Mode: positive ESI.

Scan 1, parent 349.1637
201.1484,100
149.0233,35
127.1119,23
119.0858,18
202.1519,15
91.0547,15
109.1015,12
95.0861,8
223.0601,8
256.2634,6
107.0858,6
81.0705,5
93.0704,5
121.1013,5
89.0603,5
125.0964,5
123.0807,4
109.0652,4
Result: Ion formula probably C19H25O6+. The call may need more than this one scan. (p = 0.71). Elutes at 278 s.
Fragment ions: m/z 81.0705 C6H9+; m/z 89.0603 C4H9O2+; m/z 91.0547 C7H7+; m/z 93.0704 C7H9+; m/z 95.0861 C7H11+; m/z 107.0858 C8H11+; m/z 109.0652 C7H9O+; m/z 109.1015 C8H13+; m/z 119.0858 C9H11+; m/z 121.1013 C9H13+; m/z 123.0807 C8H11O+; m/z 125.0964 C8H13O+; m/z 127.1119 C8H15O+; m/z 149.0233 C8H5O3+; m/z 201.1484 C11H21O3+; m/z 223.0601 C11H11O5+

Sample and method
Listed for the study as a whole: Homo sapiens, environmental samples
Mass spectrometer: Orbitrap (Q-Exactive)
Preparation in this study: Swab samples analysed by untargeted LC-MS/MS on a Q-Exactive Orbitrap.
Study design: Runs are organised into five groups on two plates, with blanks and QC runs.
Material: swab
Accession: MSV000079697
